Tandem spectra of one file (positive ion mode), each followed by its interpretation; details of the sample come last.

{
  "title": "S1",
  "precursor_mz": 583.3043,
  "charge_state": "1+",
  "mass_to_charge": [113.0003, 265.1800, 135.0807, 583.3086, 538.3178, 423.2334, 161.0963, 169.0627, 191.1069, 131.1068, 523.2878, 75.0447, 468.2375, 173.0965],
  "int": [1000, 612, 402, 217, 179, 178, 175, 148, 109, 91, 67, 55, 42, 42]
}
C30H48O9P+; most likely C30H47O9P as [M+H]+. No structure assigned. Class: Benzene and substituted derivatives. Eluted at 8.0 min.
Structure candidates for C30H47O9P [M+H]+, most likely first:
  16% CCCCOCC(O)COc1ccc(C(C)(C)c2ccc(OCC(O)COP(=O)(OC)OCCCC)cc2)cc1 (in silico)
  84% something else
Peak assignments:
  75.0447: C3H7O2+
  113.0003: CH6O4P+
  131.1068: C7H15O2+
  135.0807: C9H11O+
  161.0963: C11H13O+
  169.0627: C5H14O4P+
  173.0965: C12H13O+
  191.1069: C12H15O2+
  265.1800: C16H25O3+
  583.3086: C30H48O9P+ precursor

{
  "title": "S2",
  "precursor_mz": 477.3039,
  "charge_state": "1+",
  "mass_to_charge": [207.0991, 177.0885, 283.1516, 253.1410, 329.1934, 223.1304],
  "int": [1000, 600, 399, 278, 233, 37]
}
No formula scored well. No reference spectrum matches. Eluted at 7.8 min.

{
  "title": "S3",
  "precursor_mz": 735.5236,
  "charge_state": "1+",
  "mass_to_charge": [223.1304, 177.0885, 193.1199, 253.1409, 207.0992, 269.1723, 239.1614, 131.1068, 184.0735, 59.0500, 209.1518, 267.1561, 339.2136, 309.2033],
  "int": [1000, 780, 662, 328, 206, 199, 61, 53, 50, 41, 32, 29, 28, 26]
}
Best ion formula, uncertain: C37H76NaO12+. This ion alone may not settle the call. Eluted at 7.9 min.
Peak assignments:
  59.0500: C3H7O+
  131.1068: C7H15O2+
  239.1614: C12H24NaO3+
  269.1723: C13H26NaO4+

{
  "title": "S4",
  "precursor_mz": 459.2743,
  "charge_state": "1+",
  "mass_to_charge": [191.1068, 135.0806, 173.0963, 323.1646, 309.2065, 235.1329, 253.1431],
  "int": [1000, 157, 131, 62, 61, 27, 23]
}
Likely CCCCOCCOCC(O)COc1ccc(C(C)(C)c2ccc(OCC3CO3)cc2)cc1 (C27H38O6, [M+H]+). Class: Benzene and substituted derivatives. Eluted at 8.1 min.
Structure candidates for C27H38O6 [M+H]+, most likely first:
  71% CCCCOCCOCC(O)COc1ccc(C(C)(C)c2ccc(OCC3CO3)cc2)cc1
  29% something else
Peak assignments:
  135.0806: C9H11O+
  173.0963: C12H13O+
  191.1068: C12H15O2+ (piece *C(C)(C)c1ccc(OCC2CO2)cc1)
  309.2065: C18H29O4+ (piece *C(C)(C)c1ccc(OCC(O)COCCOCCCC)cc1)

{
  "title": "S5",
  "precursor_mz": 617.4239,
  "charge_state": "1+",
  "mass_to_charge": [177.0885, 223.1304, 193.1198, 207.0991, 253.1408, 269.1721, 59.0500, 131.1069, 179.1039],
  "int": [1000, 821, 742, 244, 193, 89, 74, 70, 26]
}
Best ion formula, uncertain: C40H57O5+. This scan alone may not settle the call. Much of the strong signal is not assigned to this ion. Eluted at 8.0 min.

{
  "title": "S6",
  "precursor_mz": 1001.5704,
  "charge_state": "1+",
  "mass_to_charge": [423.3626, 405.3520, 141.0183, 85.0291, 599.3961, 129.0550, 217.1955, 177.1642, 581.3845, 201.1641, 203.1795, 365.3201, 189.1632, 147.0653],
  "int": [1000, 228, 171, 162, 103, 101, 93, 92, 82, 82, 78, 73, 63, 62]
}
By mass alone: 129.0550 C6H9O3+, 85.0291 C4H5O2+. No formula scored well. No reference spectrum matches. Eluted at 7.9 min.

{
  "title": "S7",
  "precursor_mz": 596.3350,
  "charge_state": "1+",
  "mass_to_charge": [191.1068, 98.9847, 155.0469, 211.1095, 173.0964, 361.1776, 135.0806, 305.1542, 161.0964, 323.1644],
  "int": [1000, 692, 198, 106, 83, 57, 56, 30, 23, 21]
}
C31H51NO8P+; most likely C31H47O8P as [M+NH4]+. No structure assigned. Eluted at 8.1 min.
Peak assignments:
  98.9847: H4O4P+
  135.0806: C9H11O+
  155.0469: C4H12O4P+
  173.0964: C12H13O+
  191.1068: C12H15O2+
  211.1095: C8H20O4P+
  361.1776: C17H30O6P+

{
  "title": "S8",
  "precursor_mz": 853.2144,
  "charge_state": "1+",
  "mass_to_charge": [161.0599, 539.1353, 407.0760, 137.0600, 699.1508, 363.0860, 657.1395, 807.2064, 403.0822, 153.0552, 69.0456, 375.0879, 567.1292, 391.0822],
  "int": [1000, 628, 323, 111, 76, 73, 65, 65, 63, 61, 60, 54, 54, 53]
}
By mass alone: 153.0552 C8H9O3+, 69.0456 C3H5N2+. No formula scored well. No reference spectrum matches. Eluted at 7.8 min.

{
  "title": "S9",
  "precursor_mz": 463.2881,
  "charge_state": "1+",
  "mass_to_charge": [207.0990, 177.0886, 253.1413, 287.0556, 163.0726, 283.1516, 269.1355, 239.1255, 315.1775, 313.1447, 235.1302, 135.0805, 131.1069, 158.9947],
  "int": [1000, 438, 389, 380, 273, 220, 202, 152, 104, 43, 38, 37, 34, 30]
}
Best ion formula, uncertain: C19H39N6O7+. Eluted at 7.8 min.
Peak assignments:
  163.0726: C6H7N6+
  177.0886: C7H9N6+
  207.0990: C8H11N6O+
  239.1255: C9H15N6O2+
  253.1413: C10H17N6O2+
  269.1355: C9H21N2O7+
  283.1516: C10H23N2O7+
  315.1775: C12H23N6O4+

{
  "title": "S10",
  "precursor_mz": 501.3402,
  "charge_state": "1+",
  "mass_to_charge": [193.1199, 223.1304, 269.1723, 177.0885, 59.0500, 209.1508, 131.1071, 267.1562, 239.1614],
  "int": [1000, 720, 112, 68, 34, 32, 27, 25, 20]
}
Candidate ion formulas, none certain: C25H50NaO8+ 0.23. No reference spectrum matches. Eluted at 8.0 min.

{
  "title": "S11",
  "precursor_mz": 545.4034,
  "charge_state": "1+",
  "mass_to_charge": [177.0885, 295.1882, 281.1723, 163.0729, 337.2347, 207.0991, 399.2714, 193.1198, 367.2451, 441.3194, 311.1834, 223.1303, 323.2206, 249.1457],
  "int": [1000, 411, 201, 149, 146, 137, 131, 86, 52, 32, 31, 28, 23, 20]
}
Best ion formula, uncertain: C26H53N6O6+. Eluted at 7.9 min.
Peak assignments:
  163.0729: C6H7N6+
  177.0885: C7H9N6+
  193.1198: C8H13N6+
  207.0991: C8H11N6O+
  337.2347: C15H33N2O6+
  399.2714: C18H35N6O4+

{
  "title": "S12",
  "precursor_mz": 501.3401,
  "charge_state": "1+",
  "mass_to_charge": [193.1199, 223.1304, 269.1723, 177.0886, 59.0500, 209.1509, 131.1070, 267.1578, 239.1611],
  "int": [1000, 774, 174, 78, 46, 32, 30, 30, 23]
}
Candidate ion formulas, none certain: C25H50NaO8+ 0.22. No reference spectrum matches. Eluted at 8.0 min.

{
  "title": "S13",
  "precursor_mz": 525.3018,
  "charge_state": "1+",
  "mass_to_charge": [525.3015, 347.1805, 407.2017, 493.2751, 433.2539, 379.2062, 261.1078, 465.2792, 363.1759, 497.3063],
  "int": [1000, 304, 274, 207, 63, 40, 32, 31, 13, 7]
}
Neutral losses: CH4O to 493.2751. Candidate ion formulas, none certain: C23H45N2O11+ 0.35. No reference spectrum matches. Eluted at 7.9 min.

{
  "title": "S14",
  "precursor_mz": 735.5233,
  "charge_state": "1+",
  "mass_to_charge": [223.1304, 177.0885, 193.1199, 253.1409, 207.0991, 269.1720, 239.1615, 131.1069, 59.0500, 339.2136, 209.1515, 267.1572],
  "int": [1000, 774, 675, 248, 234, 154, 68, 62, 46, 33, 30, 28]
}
Best ion formula, uncertain: C37H76NaO12+. This ion alone may not settle the call. Eluted at 8.0 min.
Peak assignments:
  59.0500: C3H7O+
  131.1069: C7H15O2+
  239.1615: C12H24NaO3+
  269.1720: C13H26NaO4+

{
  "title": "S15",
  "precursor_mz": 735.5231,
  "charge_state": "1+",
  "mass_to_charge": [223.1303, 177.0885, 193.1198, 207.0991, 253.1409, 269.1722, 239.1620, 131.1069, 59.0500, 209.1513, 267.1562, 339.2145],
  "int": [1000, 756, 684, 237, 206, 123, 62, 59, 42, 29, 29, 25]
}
Best ion formula, uncertain: C37H76NaO12+. This ion alone may not settle the call. Eluted at 8.0 min.
Peak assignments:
  59.0500: C3H7O+
  131.1069: C7H15O2+
  239.1620: C12H24NaO3+
  269.1722: C13H26NaO4+

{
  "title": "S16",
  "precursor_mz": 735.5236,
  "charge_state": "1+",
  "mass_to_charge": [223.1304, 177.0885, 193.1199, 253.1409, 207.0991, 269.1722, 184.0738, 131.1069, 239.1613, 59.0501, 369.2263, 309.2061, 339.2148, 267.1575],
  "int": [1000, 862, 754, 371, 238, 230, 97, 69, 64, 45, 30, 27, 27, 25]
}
Best ion formula, uncertain: C37H76NaO12+. This ion alone may not settle the call. Eluted at 7.9 min.
Peak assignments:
  59.0501: C3H7O+
  131.1069: C7H15O2+
  239.1613: C12H24NaO3+
  269.1722: C13H26NaO4+

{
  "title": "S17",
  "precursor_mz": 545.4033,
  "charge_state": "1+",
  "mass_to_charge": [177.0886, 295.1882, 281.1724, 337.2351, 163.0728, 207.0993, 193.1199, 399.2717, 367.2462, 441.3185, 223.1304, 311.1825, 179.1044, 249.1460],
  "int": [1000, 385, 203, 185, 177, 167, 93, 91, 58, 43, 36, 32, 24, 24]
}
Best ion formula, uncertain: C26H53N6O6+. Eluted at 7.9 min.
Peak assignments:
  163.0728: C6H7N6+
  177.0886: C7H9N6+
  193.1199: C8H13N6+
  207.0993: C8H11N6O+
  337.2351: C15H33N2O6+
  399.2717: C18H35N6O4+
  441.3185: C21H41N6O4+

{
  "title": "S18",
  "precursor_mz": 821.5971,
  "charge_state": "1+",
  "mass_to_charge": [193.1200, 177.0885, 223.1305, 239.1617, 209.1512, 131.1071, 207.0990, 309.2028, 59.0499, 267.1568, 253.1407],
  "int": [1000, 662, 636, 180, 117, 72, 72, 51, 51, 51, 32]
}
By mass alone: 131.1071 C7H15O2+, 59.0499 C3H7O+. No formula scored well. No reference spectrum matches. Eluted at 8.0 min.

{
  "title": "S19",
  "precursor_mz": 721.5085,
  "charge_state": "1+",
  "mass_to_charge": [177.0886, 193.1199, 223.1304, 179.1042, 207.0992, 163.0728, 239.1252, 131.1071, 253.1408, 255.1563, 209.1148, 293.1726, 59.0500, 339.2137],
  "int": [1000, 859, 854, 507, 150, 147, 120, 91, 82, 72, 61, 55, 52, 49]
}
Best ion formula, uncertain: C36H74NaO12+. This ion alone may not settle the call. Eluted at 8.0 min.
Peak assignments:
  59.0500: C3H7O+
  131.1071: C7H15O2+
  255.1563: C12H24NaO4+

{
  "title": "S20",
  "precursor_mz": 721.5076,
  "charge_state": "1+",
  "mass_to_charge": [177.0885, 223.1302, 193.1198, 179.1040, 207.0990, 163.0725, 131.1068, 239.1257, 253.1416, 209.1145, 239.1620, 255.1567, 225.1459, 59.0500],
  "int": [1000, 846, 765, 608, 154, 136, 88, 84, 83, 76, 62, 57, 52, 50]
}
Best ion formula, uncertain: C36H74NaO12+. This ion alone may not settle the call. Eluted at 8.0 min.
Peak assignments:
  59.0500: C3H7O+
  131.1068: C7H15O2+
  225.1459: C11H22NaO3+
  239.1620: C12H24NaO3+
  255.1567: C12H24NaO4+

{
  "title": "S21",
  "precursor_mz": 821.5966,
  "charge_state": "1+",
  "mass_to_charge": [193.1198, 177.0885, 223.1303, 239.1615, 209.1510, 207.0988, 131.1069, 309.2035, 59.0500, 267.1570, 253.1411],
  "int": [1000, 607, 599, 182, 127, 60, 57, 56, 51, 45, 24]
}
By mass alone: 131.1069 C7H15O2+, 59.0500 C3H7O+. No formula scored well. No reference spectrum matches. Eluted at 8.0 min.

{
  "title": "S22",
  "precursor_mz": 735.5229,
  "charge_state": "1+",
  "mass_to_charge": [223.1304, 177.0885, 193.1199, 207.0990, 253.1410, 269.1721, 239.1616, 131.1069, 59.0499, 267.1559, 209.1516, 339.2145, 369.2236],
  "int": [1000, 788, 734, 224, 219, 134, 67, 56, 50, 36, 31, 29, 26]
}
C37H76NaO12+; most likely C37H76O12 as [M+Na]+. No structure assigned. This ion alone may not settle the call. Eluted at 8.0 min.
Peak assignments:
  59.0499: C3H7O+
  131.1069: C7H15O2+
  239.1616: C12H24NaO3+
  269.1721: C13H26NaO4+

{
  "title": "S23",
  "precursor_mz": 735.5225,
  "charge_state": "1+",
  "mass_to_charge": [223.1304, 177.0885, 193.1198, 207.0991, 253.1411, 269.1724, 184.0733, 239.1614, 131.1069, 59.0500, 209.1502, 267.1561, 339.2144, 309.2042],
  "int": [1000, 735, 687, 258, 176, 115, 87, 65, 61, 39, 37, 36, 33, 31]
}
By mass alone: 131.1069 C7H15O2+. Candidate ion formulas, none certain: C37H76NaO12+ 0.27. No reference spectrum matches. Eluted at 8.1 min.

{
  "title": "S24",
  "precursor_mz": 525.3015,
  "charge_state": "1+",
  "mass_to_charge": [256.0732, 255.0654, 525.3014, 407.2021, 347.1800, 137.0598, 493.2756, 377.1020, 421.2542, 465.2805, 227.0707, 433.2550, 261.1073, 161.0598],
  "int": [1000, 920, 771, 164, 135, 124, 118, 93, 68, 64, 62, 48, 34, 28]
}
Neutral losses: CH4O to 493.2756. Candidate ion formulas, none certain: C35H41O4+ 0.09. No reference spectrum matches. Eluted at 8.0 min.

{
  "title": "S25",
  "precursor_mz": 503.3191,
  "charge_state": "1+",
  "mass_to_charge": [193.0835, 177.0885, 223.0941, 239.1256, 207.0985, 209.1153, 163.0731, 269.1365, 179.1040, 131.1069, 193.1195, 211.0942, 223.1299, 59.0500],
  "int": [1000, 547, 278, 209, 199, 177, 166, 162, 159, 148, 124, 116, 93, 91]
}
By mass alone: 131.1069 C7H15O2+, 59.0500 C3H7O+. No formula scored well. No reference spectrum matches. Eluted at 8.0 min.

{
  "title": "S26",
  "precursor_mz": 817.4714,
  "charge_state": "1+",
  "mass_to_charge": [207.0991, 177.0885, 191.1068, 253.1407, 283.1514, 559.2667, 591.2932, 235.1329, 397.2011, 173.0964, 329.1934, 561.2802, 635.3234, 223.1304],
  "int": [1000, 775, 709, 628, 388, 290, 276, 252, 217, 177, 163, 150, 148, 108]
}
Best ion formula, uncertain: C40H74KO14+. This ion alone may not settle the call. Much of the strong signal is not assigned to this ion. Eluted at 8.0 min.

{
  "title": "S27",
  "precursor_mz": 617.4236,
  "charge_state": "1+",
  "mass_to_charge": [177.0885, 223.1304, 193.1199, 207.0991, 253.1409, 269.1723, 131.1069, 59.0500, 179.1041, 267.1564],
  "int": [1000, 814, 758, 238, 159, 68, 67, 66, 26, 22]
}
By mass alone: 131.1069 C7H15O2+, 59.0500 C3H7O+. No formula scored well. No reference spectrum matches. Eluted at 8.0 min.

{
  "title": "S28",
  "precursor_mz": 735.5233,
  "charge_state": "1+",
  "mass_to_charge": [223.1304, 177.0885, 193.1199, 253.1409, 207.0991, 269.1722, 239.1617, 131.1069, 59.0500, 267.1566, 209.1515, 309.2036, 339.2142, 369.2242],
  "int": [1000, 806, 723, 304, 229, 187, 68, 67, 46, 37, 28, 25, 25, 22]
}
Best ion formula, uncertain: C37H76NaO12+. This ion alone may not settle the call. Eluted at 8.0 min.
Peak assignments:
  59.0500: C3H7O+
  131.1069: C7H15O2+
  239.1617: C12H24NaO3+
  269.1722: C13H26NaO4+

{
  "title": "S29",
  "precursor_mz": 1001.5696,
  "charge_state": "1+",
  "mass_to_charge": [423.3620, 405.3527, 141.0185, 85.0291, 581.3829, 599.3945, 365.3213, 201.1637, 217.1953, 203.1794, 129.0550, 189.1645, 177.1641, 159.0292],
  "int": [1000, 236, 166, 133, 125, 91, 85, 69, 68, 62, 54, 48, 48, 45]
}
By mass alone: 129.0550 C6H9O3+, 85.0291 C4H5O2+. No formula scored well. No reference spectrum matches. Eluted at 7.9 min.

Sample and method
Organism or sample type: Melilotus officinalis
Mass spectrometer: Orbitrap Fusion
Study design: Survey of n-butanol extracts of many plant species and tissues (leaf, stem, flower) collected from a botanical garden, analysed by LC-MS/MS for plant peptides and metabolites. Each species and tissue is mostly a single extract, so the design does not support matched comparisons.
Material: stem
Setting: botanical garden, adult live plants
Dataset: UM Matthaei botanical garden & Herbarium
